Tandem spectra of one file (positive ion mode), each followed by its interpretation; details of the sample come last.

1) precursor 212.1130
(85.0286, 100) "C4H5O2+"
(87.0442, 11) "C4H7O2+"
(91.0391, 38) "C3H7O3+"
(97.0286, 37) "C5H5O2+"
(99.0442, 12) "C5H7O2+"
(109.0286, 6) "C6H5O2+"
(127.0391, 53) "C6H7O3+ (CH11NO3 lost)"
(141.0549, 4)
(145.0497, 70) "C6H9O4+ (CH9NO2 lost)"
(159.0655, 12) "C7H11O4+ (2 H2O + NH3 lost)"
(163.0603, 40) "C6H11O5+ (CH7NO lost)"
(177.0760, 10) "C7H13O5+ (H2O + NH3 lost)"
Best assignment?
[M+NH4]+ of C7H14O6; a weak lead is Methyl beta-galactoside, COC1OC(CO)C(O)C(O)C1O or something close to it. Class: Organooxygen compounds. tR 0.9 min.
Candidates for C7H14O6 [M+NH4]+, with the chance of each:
  51% Methyl beta-galactoside, COC1OC(CO)C(O)C(O)C1O
  11% 1-(5-hydroxy-4-methoxy-1,3-dioxan-2-yl)ethane-1,2-diol, COC1OC(C(O)CO)OCC1O
  38% other

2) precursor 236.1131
(84.0446, 16) "C4H6NO+"
(96.0445, 6) "C5H6NO+"
(97.0285, 7) "C5H5O2+"
(98.0602, 8) "C5H8NO+"
(120.9568, 4)
(126.0550, 48) "C6H8NO2+"
(138.0551, 100) "C7H8NO2+ (C2H10O4 lost)"
(140.0707, 4)
(144.0657, 28) "C6H10NO3+ (C3H8O3 lost)"
(158.0817, 3)
(168.0656, 24) "C8H10NO3+ (CH8O3 lost)"
(182.0815, 4) "C9H12NO3+ (3 H2O lost)"
(186.0762, 21) "C8H12NO4+ (CH6O2 lost)"
(200.0920, 5) "C9H14NO4+ (2 H2O lost)"
(204.0868, 17) "C8H14NO5+ (CH4O lost)"
(218.1019, 5) "C9H16NO5+ (H2O lost)"
Identity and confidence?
Likely Methyl 2-acetamido-2-deoxy-glucopyranoside, COC1OC(CO)C(O)C(O)C1NC(C)=O or a close isomer (C9H17NO6, [M+H]+). Class: Organooxygen compounds. tR 0.9 min.

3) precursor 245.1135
(97.0286, 1)
(98.9842, 1)
(137.0711, 2) "C7H9N2O+"
(150.0790, 1)
(151.0871, 1) "C8H11N2O+ (C2H6O4 lost)"
(184.0844, 1)
(186.1001, 20)
(197.0923, 1) "C9H13N2O3+ (CH4O2 lost)"
(199.1084, 2) "C9H15N2O3+ (CH2O2 lost)"
(209.0923, 5) "C10H13N2O3+ (2 H2O lost)"
(227.1032, 1) "C10H15N2O4+ (H2O lost)"
(230.0901, 13) "C9H14N2O5+•"
(245.1135, 100) "precursor"
What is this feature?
[M+H]+ of C10H16N2O5, probably Palythine, COC1=C(NCC(=O)O)CC(O)(CO)CC1=N. tR 0.9 min.
Candidates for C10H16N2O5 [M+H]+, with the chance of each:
  79% Palythine, COC1=C(NCC(=O)O)CC(O)(CO)CC1=N
  21% other

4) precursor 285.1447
(138.0552, 1) "C7H8NO2+"
(138.0915, 1) "C8H12NO+"
(178.0865, 1)
(191.1183, 1)
(195.1130, 1) "C10H15N2O2+ (C3H6O3 lost)"
(197.0922, 12) "C9H13N2O3+ (C4H8O2 lost)"
(217.0977, 1)
(224.1156, 5) "C11H16N2O3+•"
(225.1236, 6) "C11H17N2O3+ (C2H4O2 lost)"
(226.1311, 4) "C11H18N2O3+•"
(239.1029, 9) "C11H15N2O4+ (C2H6O lost)"
(239.1394, 7) "C12H19N2O3+ (CH2O2 lost)"
(249.1235, 1) "C13H17N2O3+ (2 H2O lost)"
(252.1107, 11) "C12H16N2O4+•"
(253.1184, 2) "C12H17N2O4+ (CH4O lost)"
(267.1345, 1) "C13H19N2O4+ (H2O lost)"
(270.1213, 17) "C12H18N2O5+•"
(285.1447, 100) "precursor"
Identity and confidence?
[M+H]+ of C13H20N2O5, probably Palythene, CC=CNC1=C(OC)C(=NCC(=O)O)CC(O)(CO)C1. tR 1.0 min.
Candidates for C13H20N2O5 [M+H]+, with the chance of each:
  76% Palythene, CC=CNC1=C(OC)C(=NCC(=O)O)CC(O)(CO)C1
  24% other

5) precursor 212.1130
(85.0286, 98) "C4H5O2+"
(87.0443, 4)
(91.0391, 12) "C3H7O3+"
(97.0285, 12) "C5H5O2+"
(99.0441, 6) "C5H7O2+"
(109.0285, 6) "C6H5O2+"
(127.0392, 44) "C6H7O3+ (CH11NO3 lost)"
(134.0603, 3)
(145.0497, 87) "C6H9O4+ (CH9NO2 lost)"
(163.0603, 100) "C6H11O5+ (CH7NO lost)"
(194.1160, 3)
Identity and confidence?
[M+NH4]+ of C7H14O6; a weak lead is Methyl beta-galactoside, COC1OC(CO)C(O)C(O)C1O or something close to it. Class: Organooxygen compounds. tR 1.0 min.
Candidates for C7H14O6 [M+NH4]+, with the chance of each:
  51% Methyl beta-galactoside, COC1OC(CO)C(O)C(O)C1O
  11% 1-(5-hydroxy-4-methoxy-1,3-dioxan-2-yl)ethane-1,2-diol, COC1OC(C(O)CO)OCC1O
  38% other

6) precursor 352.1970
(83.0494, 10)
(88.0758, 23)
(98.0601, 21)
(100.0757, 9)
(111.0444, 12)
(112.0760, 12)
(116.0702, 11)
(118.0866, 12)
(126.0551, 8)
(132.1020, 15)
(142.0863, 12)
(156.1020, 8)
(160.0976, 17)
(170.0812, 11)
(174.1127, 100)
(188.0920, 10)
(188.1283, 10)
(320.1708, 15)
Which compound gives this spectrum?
Precursor loses CH4O to 320.1708. Candidate ion formulas, none certain: C15H30NO8+ 0.86. Under C15H30NO8+: fragment formulas: 320.1708 C14H26NO7+, 188.1283 C9H18NO3+, 188.0920 C8H14NO4+, 174.1127 C8H16NO3+, 170.0812 C8H12NO3+, 160.0976 C7H14NO3+, 156.1020 C8H14NO2+, 111.0444 C6H7O2+, 83.0494 C5H7O+. tR 1.1 min.

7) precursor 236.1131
(84.0446, 16) "C4H6NO+"
(96.0445, 4) "C5H6NO+"
(97.0286, 9) "C5H5O2+"
(98.0602, 8) "C5H8NO+"
(111.0442, 8) "C6H7O2+"
(126.0551, 50) "C6H8NO2+"
(138.0551, 100) "C7H8NO2+ (C2H10O4 lost)"
(144.0657, 31) "C6H10NO3+ (C3H8O3 lost)"
(154.0501, 5) "C7H8NO3+ (C2H10O3 lost)"
(168.0657, 25) "C8H10NO3+ (CH8O3 lost)"
(186.0763, 25) "C8H12NO4+ (CH6O2 lost)"
(201.0758, 5) "C9H13O5+ (H2O + NH3 lost)"
(204.0869, 24) "C8H14NO5+ (CH4O lost)"
Best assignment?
Likely Methyl 2-acetamido-2-deoxy-glucopyranoside, COC1OC(CO)C(O)C(O)C1NC(C)=O or a close isomer (C9H17NO6, [M+H]+). Class: Organooxygen compounds. tR 1.1 min.

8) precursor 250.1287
(83.0493, 4)
(84.0446, 16) "C4H6NO+"
(85.0286, 5) "C4H5O2+"
(90.0551, 7) "C3H8NO2+"
(96.0445, 7) "C5H6NO+"
(98.0603, 8) "C5H8NO+"
(109.0284, 3)
(111.0442, 7) "C6H7O2+"
(126.0551, 48) "C6H8NO2+"
(128.0708, 6) "C6H10NO2+"
(138.0551, 100) "C7H8NO2+"
(140.0707, 6) "C7H10NO2+"
(144.0657, 25) "C6H10NO3+"
(168.0657, 24) "C8H10NO3+ (C2H10O3 lost)"
(182.0814, 5) "C9H12NO3+ (CH8O3 lost)"
(186.0763, 26) "C8H12NO4+ (C2H8O2 lost)"
(200.0919, 6) "C9H14NO4+ (CH6O2 lost)"
(218.1025, 17) "C9H16NO5+ (CH4O lost)"
Which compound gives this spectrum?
[M+H]+ of C10H19NO6; a weak lead is COC1OC(CO)C(OC)C(O)C1NC(C)=O or something close to it. Class: Organooxygen compounds. tR 1.1 min.

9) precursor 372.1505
(75.0444, 82) "C3H7O2+"
(83.0494, 28) "C5H7O+"
(85.0287, 50) "C4H5O2+"
(87.0442, 16) "C4H7O2+"
(97.0286, 14) "C5H5O2+"
(99.0441, 15) "C5H7O2+"
(101.0599, 10) "C5H9O2+"
(111.0442, 26) "C6H7O2+"
(127.0392, 15) "C6H7O3+"
(129.0547, 19) "C6H9O3+"
(141.0184, 100) "C6H5O4+"
(145.0497, 11) "C6H9O4+"
(147.0652, 11) "C6H11O4+"
(155.0340, 18) "C7H7O4+"
(159.0292, 11) "C6H7O5+"
(159.0655, 15) "C7H11O4+"
(173.0449, 8) "C7H9O5+"
(177.0760, 10) "C7H13O5+"
Identity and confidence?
[M+NH4]+ of C13H22O11; a weak lead is COC1OC(C(=O)O)C(OC2OC(C)C(O)C(O)C2O)C(O)C1O or something close to it. Class: Organooxygen compounds. tR 1.1 min.

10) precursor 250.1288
(84.0445, 6) "C4H6NO+"
(85.0286, 8) "C4H5O2+"
(86.0602, 4)
(90.0551, 8) "C3H8NO2+"
(96.0445, 7) "C5H6NO+"
(98.0602, 7) "C5H8NO+"
(111.0443, 9) "C6H7O2+"
(126.0550, 18) "C6H8NO2+"
(128.0708, 10) "C6H10NO2+"
(138.0551, 100) "C7H8NO2+"
(140.0707, 8) "C7H10NO2+"
(144.0657, 6) "C6H10NO3+"
(158.0814, 7) "C7H12NO3+ (C3H8O3 lost)"
(168.0657, 25) "C8H10NO3+ (C2H10O3 lost)"
(182.0814, 10) "C9H12NO3+ (CH8O3 lost)"
(186.0767, 4)
(200.0920, 15) "C9H14NO4+ (CH6O2 lost)"
(218.1026, 24) "C9H16NO5+ (CH4O lost)"
Best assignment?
[M+H]+ of C10H19NO6; a weak lead is COC1OC(CO)C(OC)C(O)C1NC(C)=O or something close to it. tR 1.2 min.

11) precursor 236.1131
(83.0494, 6) "C5H7O+"
(84.0447, 7) "C4H6NO+"
(110.0602, 6) "C6H8NO+"
(111.0442, 11) "C6H7O2+"
(121.0761, 8)
(126.0552, 20) "C6H8NO2+"
(127.0390, 6) "C6H7O3+"
(128.0704, 9) "C6H10NO2+"
(138.0551, 30) "C7H8NO2+ (C2H10O4 lost)"
(144.0657, 16) "C6H10NO3+ (C3H8O3 lost)"
(145.0497, 24) "C6H9O4+ (C3H9NO2 lost)"
(168.0657, 15) "C8H10NO3+ (CH8O3 lost)"
(183.0654, 7) "C9H11O4+ (2 H2O + NH3 lost)"
(186.0762, 16) "C8H12NO4+ (CH6O2 lost)"
(201.0759, 100) "C9H13O5+ (H2O + NH3 lost)"
(204.0866, 28) "C8H14NO5+ (CH4O lost)"
(218.0982, 7)
(218.1204, 8)
Annotation?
Ion C9H18NO6+, likely [M+H]+ of C9H17NO6; structure open. Class: Organooxygen compounds. tR 1.3 min.

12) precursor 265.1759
(110.0600, 4) "C6H8NO+"
(111.0442, 14) "C6H7O2+"
(126.0551, 10) "C6H8NO2+"
(128.0707, 28) "C6H10NO2+"
(152.0708, 4)
(170.0813, 100) "C8H12NO3+ (C3H13NO2 lost)"
(188.0919, 54) "C8H14NO4+ (C3H11NO lost)"
(220.1181, 8) "C9H18NO5+ (C2H7N lost)"
(247.1081, 7)
Identity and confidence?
Ion C11H25N2O5+, likely [M+NH4]+ of C11H21NO5; structure open. tR 1.5 min.

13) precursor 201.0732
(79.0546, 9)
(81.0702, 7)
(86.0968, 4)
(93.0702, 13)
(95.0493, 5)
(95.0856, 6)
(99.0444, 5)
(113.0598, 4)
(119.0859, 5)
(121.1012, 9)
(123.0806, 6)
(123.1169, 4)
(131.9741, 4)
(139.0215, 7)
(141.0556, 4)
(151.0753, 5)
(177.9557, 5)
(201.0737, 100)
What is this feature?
No confident match or formula. tR 1.5 min.

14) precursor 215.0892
(81.0702, 5) "C6H9+"
(93.0702, 6) "C7H9+"
(95.0495, 6) "C6H7O+"
(95.0858, 11) "C7H11+"
(98.0603, 5)
(107.0859, 4) "C8H11+"
(109.0651, 5) "C7H9O+"
(116.0709, 7)
(119.0857, 6)
(123.0807, 8) "C8H11O+ (H5NaO4 lost)"
(137.0602, 7) "C8H9O2+ (H7NaO3 lost)"
(137.0966, 4)
(151.0760, 9)
(155.0707, 6) "C8H11O3+ (H5NaO2 lost)"
(155.0824, 5)
(179.0707, 7)
(197.0809, 7)
(215.0893, 100) "precursor"
Best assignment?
Ion C8H16NaO5+, likely [M+Na]+ of C8H16O5; structure open. tR 1.5 min.

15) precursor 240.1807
(87.0443, 4) "C4H7O2+"
(89.0599, 44) "C4H9O2+"
(99.0443, 6) "C5H7O2+"
(111.0442, 4) "C6H7O2+"
(127.0387, 4)
(127.0755, 5) "C7H11O2+"
(133.0861, 24)
(134.0268, 4)
(141.0548, 4)
(151.0971, 4) "C6H15O4+ (C4H11NO lost)"
(155.0703, 5)
(159.0656, 8)
(173.0812, 9)
(177.1122, 5) "C8H17O4+ (C2H9NO lost)"
(182.1540, 17)
(195.1229, 100) "C8H19O5+ (C2H7N lost)"
(222.0764, 6)
(222.1493, 7)
Best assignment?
Ion C10H26NO5+, likely [M+NH4]+ of C10H22O5; structure open. Class: Organooxygen compounds. tR 1.7 min.
Candidates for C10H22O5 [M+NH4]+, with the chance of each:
  43% 3,6,9,12-Tetraoxatetradecan-1-ol, CCOCCOCCOCCOCCO
  57% other

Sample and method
Source given for the study: environmental samples
Sample: material: algae extract 5% in marine DOM; extract: PPL solid-phase extraction; method: laboratory 1
Dataset: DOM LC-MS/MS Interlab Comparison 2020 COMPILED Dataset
